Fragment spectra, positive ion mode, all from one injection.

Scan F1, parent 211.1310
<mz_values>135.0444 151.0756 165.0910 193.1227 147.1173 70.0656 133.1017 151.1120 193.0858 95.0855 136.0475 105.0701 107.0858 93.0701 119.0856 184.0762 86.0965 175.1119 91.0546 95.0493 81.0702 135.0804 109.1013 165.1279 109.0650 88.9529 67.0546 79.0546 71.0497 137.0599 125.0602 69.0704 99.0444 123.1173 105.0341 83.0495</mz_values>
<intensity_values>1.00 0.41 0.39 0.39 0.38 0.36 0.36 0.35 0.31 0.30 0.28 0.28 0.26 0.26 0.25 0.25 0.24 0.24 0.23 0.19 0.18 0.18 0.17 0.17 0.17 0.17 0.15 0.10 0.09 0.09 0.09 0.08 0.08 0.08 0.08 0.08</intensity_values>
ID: Fragments with one fitting formula: 135.0804 C9H11O+, 119.0856 C9H11+, 109.1013 C8H13+, 95.0855 C7H11+, 86.0965 C5H12N+, 71.0497 C4H7O+, 69.0704 C5H9+. Observed at 1.7 min.

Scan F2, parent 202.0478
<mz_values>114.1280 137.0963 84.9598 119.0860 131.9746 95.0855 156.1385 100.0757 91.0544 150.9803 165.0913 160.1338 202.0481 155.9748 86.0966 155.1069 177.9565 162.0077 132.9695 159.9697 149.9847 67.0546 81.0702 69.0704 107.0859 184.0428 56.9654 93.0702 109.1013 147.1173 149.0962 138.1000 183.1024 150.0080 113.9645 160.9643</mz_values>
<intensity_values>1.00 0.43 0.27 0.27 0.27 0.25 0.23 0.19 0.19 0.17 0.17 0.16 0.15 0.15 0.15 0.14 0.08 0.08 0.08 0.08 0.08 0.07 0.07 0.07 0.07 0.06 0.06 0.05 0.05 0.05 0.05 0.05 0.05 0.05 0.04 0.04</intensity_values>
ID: Best ion formula, uncertain: C9H9NNaO3+. Another ion of the same compound would help confirm this. Some main peaks are unassigned, so the spectrum may be mixed. Observed at 1.7 min.

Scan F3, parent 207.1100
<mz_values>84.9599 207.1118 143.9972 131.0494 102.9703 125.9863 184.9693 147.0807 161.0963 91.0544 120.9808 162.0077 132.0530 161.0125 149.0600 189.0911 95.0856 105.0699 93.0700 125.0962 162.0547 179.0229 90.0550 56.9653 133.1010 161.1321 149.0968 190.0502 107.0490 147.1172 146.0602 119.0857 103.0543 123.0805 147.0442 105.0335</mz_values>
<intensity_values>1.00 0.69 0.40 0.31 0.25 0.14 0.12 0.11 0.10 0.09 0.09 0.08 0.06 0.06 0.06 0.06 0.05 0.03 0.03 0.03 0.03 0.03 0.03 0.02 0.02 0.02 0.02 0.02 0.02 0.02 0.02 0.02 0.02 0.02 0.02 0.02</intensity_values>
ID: Fragments with one fitting formula: 95.0856 C7H11+. Observed at 1.6 min.

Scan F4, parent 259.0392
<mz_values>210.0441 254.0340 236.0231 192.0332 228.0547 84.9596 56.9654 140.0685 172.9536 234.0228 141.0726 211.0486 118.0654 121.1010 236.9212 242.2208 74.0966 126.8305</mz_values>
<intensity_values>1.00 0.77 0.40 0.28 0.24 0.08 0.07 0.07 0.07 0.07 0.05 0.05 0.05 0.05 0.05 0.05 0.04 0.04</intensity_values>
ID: Likely metal adduct ion. Confidence 0.66. Observed at 1.6 min.

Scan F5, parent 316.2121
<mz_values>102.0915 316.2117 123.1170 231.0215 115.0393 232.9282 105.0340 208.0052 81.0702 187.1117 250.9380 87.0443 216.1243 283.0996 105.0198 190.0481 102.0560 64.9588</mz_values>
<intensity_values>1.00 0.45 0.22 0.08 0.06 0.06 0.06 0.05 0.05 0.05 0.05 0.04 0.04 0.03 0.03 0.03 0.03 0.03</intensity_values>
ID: Best ion formula, uncertain: C16H30NO5+. Confidence 0.88. Observed at 1.7 min.
Peak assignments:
- 81.0702: C6H9+
- 102.0915: C5H12NO+
- 105.0340: C7H5O+
- 115.0393: C5H7O3+
- 123.1170: C9H15+ loss of C7H15NO5
- 187.1117: C13H15O+ loss of C3H15NO4
- 316.2117: C16H30NO5+ (precursor)

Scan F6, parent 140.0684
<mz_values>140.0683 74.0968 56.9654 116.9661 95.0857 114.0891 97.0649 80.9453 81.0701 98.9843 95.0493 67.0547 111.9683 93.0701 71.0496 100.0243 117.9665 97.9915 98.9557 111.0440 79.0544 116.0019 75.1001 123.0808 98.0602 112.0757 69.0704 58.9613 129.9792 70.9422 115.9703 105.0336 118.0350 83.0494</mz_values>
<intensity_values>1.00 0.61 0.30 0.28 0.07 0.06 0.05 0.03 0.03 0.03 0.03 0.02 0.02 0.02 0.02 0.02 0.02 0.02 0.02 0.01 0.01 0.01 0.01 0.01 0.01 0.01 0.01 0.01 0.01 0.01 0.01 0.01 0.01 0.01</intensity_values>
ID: Best ion formula, uncertain: C5H11NNaO2+. This spectrum alone may not be enough to confirm it. Some main peaks are unassigned, so the spectrum may be mixed. Observed at 1.7 min.

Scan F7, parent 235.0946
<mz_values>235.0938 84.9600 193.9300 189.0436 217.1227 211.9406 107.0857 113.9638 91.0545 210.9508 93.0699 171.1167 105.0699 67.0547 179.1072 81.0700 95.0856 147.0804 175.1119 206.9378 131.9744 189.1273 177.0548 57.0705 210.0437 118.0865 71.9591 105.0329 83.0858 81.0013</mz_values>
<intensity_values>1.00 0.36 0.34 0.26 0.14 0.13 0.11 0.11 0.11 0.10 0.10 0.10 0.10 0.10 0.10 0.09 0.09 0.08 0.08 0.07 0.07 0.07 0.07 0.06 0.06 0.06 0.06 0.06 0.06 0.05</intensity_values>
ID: Best ion formula, uncertain: C11H16NaO4+. This scan alone may not settle the call. Observed at 1.7 min.

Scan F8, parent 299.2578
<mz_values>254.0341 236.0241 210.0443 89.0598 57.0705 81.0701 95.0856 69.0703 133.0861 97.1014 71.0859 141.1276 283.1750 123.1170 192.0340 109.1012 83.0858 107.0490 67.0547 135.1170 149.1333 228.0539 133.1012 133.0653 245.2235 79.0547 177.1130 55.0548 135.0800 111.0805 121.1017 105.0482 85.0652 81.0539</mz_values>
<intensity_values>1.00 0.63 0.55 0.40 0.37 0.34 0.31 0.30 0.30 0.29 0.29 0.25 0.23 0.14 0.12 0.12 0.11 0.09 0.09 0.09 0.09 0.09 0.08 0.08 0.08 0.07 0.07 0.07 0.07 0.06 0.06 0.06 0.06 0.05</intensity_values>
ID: Likely formula C18H34O3 ([M+H]+, ion C18H35O3+). Confidence 0.74. Observed at 1.6 min.
Chance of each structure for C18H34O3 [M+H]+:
- 0.10 FA 18:1+1O, CCCCCCCCC1OC1CCCCCCCC(=O)O
- 0.04 10-Oxooctadecanoic acid, CCCCCCCCC(=O)CCCCCCCCC(=O)O
- 0.86 not listed
Peak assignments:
- 55.0548: C4H7+
- 57.0705: C4H9+
- 67.0547: C5H7+
- 69.0703: C5H9+
- 71.0859: C5H11+
- 79.0547: C6H7+
- 81.0701: C6H9+
- 83.0858: C6H11+
- 85.0652: C5H9O+
- 95.0856: C7H11+
- 97.1014: C7H13+
- 107.0490: C7H7O+ loss of C11H28O2
- 109.1012: C8H13+ loss of C10H22O3
- 111.0805: C7H11O+ loss of C11H24O2
- 121.1017: C9H13+ loss of C9H22O3
- 123.1170: C9H15+ loss of C9H20O3
- 133.1012: C10H13+ loss of C8H22O3
- 135.0800: C9H11O+ loss of C9H24O2
- 135.1170: C10H15+ loss of C8H20O3
- 141.1276: C9H17O+ loss of C9H18O2
- 149.1333: C11H17+ loss of C7H18O3

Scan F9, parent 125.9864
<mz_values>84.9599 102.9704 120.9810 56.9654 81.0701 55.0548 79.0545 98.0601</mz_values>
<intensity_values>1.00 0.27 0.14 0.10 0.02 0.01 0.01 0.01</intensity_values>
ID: Probably not a sample metabolite as such: calcium adduct ion, CaC3H4NO2+. Confidence 0.65. Observed at 1.6 min.

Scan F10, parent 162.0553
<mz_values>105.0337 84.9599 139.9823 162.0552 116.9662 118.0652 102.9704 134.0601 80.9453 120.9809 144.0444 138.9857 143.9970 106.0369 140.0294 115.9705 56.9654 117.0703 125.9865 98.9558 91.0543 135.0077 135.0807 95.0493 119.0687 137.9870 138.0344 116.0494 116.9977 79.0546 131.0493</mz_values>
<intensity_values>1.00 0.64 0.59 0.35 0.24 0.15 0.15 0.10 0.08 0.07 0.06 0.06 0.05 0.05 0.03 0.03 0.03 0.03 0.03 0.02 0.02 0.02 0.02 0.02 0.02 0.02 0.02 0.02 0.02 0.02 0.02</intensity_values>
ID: Best ion formula, uncertain: C9H8NO2+. Some main peaks are unassigned, so the spectrum may be mixed. Observed at 1.6 min.

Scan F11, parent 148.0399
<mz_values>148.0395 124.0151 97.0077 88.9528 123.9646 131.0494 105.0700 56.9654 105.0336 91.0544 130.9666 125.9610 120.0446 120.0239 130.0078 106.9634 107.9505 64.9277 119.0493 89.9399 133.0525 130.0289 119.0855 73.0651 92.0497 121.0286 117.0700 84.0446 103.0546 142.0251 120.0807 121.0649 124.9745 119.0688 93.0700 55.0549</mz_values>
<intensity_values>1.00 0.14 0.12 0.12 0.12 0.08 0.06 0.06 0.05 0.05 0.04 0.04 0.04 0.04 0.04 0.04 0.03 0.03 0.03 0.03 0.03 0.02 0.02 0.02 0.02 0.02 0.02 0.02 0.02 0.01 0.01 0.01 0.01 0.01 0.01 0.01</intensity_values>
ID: Best ion formula, uncertain: C8H6NO2+. This scan alone may not settle the call. Observed at 1.7 min.

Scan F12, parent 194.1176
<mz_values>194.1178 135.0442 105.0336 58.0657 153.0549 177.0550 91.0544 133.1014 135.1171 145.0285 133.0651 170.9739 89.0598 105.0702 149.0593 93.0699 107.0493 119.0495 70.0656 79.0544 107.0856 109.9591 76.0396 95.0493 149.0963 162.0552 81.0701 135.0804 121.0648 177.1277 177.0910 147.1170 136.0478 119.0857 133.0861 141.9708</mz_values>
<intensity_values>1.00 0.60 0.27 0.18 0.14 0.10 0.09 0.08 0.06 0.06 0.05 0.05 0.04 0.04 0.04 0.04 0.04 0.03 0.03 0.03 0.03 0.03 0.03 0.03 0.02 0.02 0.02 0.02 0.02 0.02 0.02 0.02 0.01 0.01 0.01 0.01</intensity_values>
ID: Best ion formula, uncertain: C11H16NO2+. Confidence 0.57. Observed at 1.6 min.
Peak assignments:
- 58.0657: C3H8N+ loss of C8H8O2
- 70.0656: C4H8N+ loss of C7H8O2
- 76.0396: C2H6NO2+ loss of C9H10
- 79.0544: C6H7+ loss of C5H9NO2
- 91.0544: C7H7+ loss of C4H9NO2
- 93.0699: C7H9+ loss of C4H7NO2
- 95.0493: C6H7O+ loss of C5H9NO
- 105.0336: C7H5O+ loss of C4H11NO
- 105.0702: C8H9+ loss of C3H7NO2
- 107.0493: C7H7O+ loss of C4H9NO
- 107.0856: C8H11+ loss of C3H5NO2
- 119.0495: C8H7O+ loss of C3H9NO
- 133.0651: C9H9O+ loss of C2H7NO
- 133.1014: C10H13+ loss of CH3NO2
- 135.0442: C8H7O2+ loss of C3H9N
- 135.1171: C10H15+ loss of CHNO2
- 149.0593: C9H9O2+ loss of C2H7N
- 149.0963: C10H13O+ loss of CH3NO
- 194.1178: C11H16NO2+ (precursor)

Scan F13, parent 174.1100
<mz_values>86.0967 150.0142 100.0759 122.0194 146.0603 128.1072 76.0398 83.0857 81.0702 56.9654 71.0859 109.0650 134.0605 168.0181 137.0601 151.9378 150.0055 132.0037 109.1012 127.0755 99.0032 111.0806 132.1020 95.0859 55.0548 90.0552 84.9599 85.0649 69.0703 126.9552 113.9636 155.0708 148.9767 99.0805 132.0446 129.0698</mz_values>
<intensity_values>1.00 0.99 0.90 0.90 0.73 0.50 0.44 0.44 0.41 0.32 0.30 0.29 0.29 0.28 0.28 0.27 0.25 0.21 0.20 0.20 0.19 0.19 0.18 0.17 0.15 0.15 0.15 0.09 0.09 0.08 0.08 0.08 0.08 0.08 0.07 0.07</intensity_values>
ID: Fragments with one fitting formula: 132.1020 C6H14NO2+, 100.0759 C5H10NO+. Observed at 1.6 min.

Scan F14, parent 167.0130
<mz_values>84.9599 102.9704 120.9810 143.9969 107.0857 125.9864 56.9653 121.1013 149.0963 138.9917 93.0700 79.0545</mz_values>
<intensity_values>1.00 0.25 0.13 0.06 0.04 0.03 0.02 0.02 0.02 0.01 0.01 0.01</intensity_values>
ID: Likely inorganic or metal-containing ion. Confidence 0.80. Observed at 1.6 min.

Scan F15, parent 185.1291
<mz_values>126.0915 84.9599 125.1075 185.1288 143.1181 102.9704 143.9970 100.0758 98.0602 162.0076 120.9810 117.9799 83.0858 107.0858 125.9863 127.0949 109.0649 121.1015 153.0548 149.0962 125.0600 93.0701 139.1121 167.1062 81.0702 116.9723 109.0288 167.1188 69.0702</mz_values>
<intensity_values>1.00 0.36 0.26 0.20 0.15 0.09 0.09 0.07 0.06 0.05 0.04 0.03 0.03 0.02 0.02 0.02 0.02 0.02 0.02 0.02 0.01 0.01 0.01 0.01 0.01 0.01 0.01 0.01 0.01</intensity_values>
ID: Likely formula C9H16N2O2 ([M+H]+, ion C9H17N2O2+). Confidence 0.87. Observed at 1.7 min.
Chance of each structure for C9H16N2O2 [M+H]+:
- 0.51 N-[3-(2-oxopyrrolidin-1-yl)propyl]acetamide, CC(=O)NCCCN1CCCC1=O
- 0.49 not listed
Peak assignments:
- 98.0602: C5H8NO+ loss of C4H9NO
- 100.0758: C5H10NO+ loss of C4H7NO
- 125.1075: C7H13N2+ loss of C2H4O2
- 126.0915: C7H12NO+ loss of C2H5NO
- 143.1181: C7H15N2O+ loss of C2H2O
- 185.1288: C9H17N2O2+ (precursor)

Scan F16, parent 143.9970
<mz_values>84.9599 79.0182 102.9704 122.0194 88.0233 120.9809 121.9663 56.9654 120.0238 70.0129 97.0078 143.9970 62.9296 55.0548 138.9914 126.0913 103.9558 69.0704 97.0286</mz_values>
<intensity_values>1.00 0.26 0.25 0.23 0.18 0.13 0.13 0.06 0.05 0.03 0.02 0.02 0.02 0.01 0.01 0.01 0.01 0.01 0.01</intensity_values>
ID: Likely inorganic or metal-containing ion. This scan alone may not settle the call. Confidence 0.78. Observed at 1.7 min.

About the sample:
MS platform: Q Exactive
Sample: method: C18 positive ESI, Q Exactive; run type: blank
Project: Amerindians UrbanizationGradient
Repository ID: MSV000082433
